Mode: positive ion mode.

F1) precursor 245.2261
51.9393 4
67.0545 6 C5H7+
67.8891 6
77.1086 6
81.0701 13 C6H9+
93.0700 10 C7H9+
95.0855 24 C7H11+
103.0870 5
105.0701 21 C8H9+
107.0856 26 C8H11+
119.0855 30 C9H11+
121.1012 21 C9H13+
131.0855 7 C10H11+
133.1013 29 C10H13+
135.1167 10 C10H15+
140.9922 6
143.0858 10
145.1012 21 C11H13+
147.1166 27 C11H15+ (C7H14 lost)
149.1328 8 C11H17+ (C7H12 lost)
157.1010 29
159.1169 26 C12H15+ (C6H14 lost)
161.1323 27 C12H17+ (C6H12 lost)
163.1483 10 C12H19+ (C6H10 lost)
171.1170 23
175.1481 11 C13H19+ (C5H10 lost)
185.1319 13
199.1485 100
227.1426 7
227.1787 11
245.2263 76 precursor
Call: Ion formula probably C18H29+. Estimated probability 0.76. Retention 5.2 min.
Possible structures for C18H30O [M+H-H2O]+ (probability): 7% octadeca-7,9,12,15-tetraen-6-ol, CCC=CCC=CCC=CC=CC(O)CCCCC; 4% octadeca-3,6,10,12-tetraen-9-ol, CCC=CCC=CCC(O)C=CC=CCCCCC; 3% octadeca-4,6,9,12-tetraen-3-ol, CCCCCC=CCC=CCC=CC=CC(O)CC; 86% something else

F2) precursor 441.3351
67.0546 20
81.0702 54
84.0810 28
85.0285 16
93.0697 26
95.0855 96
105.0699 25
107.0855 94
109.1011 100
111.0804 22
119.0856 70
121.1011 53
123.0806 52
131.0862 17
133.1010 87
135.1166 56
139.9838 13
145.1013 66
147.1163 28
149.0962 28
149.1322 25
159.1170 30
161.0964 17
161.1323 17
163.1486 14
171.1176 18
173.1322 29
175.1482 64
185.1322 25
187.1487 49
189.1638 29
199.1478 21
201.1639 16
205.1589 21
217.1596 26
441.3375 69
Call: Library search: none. No formula scored well. Fragments with one fitting formula: 173.1322 C13H17+, 171.1176 C13H15+, 163.1486 C12H19+, 161.1323 C12H17+, 159.1170 C12H15+, 149.1322 C11H17+, 149.0962 C10H13O+, 147.1163 C11H15+, 145.1013 C11H13+, 135.1166 C10H15+, 133.1010 C10H13+, 131.0862 C10H11+, 123.0806 C8H11O+, 121.1011 C9H13+, 119.0856 C9H11+, 111.0804 C7H11O+, 109.1011 C8H13+, 107.0855 C8H11+, 105.0699 C8H9+, 95.0855 C7H11+, 93.0697 C7H9+, 85.0285 C4H5O2+, 84.0810 C5H10N+, 81.0702 C6H9+, 67.0546 C5H7+. Retention 4.9 min.

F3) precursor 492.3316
60.0812 20 C3H10N+
85.0285 100 C4H5O2+
93.0699 6 C7H9+
110.8766 5
123.0440 38 C7H7O2+
149.0596 24 C9H9O2+
163.0755 34 C10H11O2+
331.2258 33 C21H31O3+
382.4568 5
492.3336 65 precursor
Call: Ion C28H46NO6+, likely [M+H]+ of C28H45NO6; structure open. Likely class: Fatty Acyls. Estimated probability 0.88. Retention 5.1 min.
Possible structures for C28H45NO6 [M+H]+ (probability): 18% C[N+](C)(C)CC(CC(=O)[O-])OC(=O)CCCCCC=CCCCCCCCc1cc(O)cc(O)c1 (in silico); 82% something else

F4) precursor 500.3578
60.0812 19 C3H10N+
63.9838 2
64.0076 2
69.0701 3
81.0701 11 C6H9+
83.0857 3
85.0285 100 C4H5O2+
92.0094 2
93.0698 3
95.0857 10 C7H11+
109.1012 5 C8H13+
121.1014 5 C9H13+
133.1014 3
135.1173 5 C10H15+
144.1018 5 C7H14NO2+
145.0498 6 C6H9O4+
161.1323 5 C12H17+
169.8247 3
175.1472 3
209.0291 3
303.2303 4
405.2646 3
465.8976 3
500.3593 67 precursor
Call: Tentatively the lipid CAR 20:2;O3 (C27H49NO7, [M+H]+). Estimated probability 0.68. Retention 5.2 min.

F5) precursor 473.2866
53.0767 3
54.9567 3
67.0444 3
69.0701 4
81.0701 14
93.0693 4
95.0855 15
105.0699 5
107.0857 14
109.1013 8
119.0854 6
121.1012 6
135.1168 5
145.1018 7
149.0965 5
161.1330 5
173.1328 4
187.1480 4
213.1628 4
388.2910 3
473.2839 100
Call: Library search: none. Ranked ion formulas (unconfirmed): C21H46O9P+ 0.22. Fragments with one fitting formula: 173.1328 C13H17+, 161.1330 C12H17+, 149.0965 C10H13O+, 145.1018 C11H13+, 135.1168 C10H15+, 121.1012 C9H13+, 119.0854 C9H11+, 109.1013 C8H13+, 107.0857 C8H11+, 105.0699 C8H9+, 95.0855 C7H11+, 93.0693 C7H9+, 81.0701 C6H9+, 69.0701 C5H9+. Retention 5.0 min.

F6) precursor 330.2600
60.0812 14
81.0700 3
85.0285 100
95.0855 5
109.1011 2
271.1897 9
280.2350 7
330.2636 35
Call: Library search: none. No formula scored well. Fragments with one fitting formula: 95.0855 C7H11+, 85.0285 C4H5O2+, 60.0812 C3H10N+. Retention 5.0 min.

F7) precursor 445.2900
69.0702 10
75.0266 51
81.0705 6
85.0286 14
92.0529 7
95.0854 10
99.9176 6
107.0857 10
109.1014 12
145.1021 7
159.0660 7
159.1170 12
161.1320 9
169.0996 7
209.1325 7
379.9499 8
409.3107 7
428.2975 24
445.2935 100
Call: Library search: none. No formula scored well. Fragments with one fitting formula: 161.1320 C12H17+, 159.1170 C12H15+, 109.1014 C8H13+, 107.0857 C8H11+, 95.0854 C7H11+, 85.0286 C4H5O2+, 81.0705 C6H9+, 69.0702 C5H9+. Retention 5.1 min.

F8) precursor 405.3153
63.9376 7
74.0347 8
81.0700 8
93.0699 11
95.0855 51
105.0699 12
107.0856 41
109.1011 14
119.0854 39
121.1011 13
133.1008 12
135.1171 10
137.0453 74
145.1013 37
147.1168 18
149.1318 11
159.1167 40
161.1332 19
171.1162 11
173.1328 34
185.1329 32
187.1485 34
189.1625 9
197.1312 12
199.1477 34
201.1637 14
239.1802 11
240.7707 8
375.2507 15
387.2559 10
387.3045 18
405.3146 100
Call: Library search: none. No formula scored well. Precursor loses H2O to 387.3045. Fragments with one fitting formula: 173.1328 C13H17+, 171.1162 C13H15+, 161.1332 C12H17+, 159.1167 C12H15+, 149.1318 C11H17+, 147.1168 C11H15+, 145.1013 C11H13+, 135.1171 C10H15+, 133.1008 C10H13+, 121.1011 C9H13+, 119.0854 C9H11+, 109.1011 C8H13+, 107.0856 C8H11+, 105.0699 C8H9+, 95.0855 C7H11+, 93.0699 C7H9+, 81.0700 C6H9+. Retention 4.7 min.

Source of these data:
Organism or sample type: Mus musculus
MS platform: Q Exactive
This injection: treatment: heat-killed Mycobacterium vaccae immunization (vs vehicle); time: day 48; social defeat: SHC; material: feces; method: C18 reverse phase, positive mode, Q Exactive; strain: C57BL/6N; latitude and longitude as deposited: 40.10 N, 107.25 W; setting: normal light:dark cycle
Dataset: ONR Primary - Stool
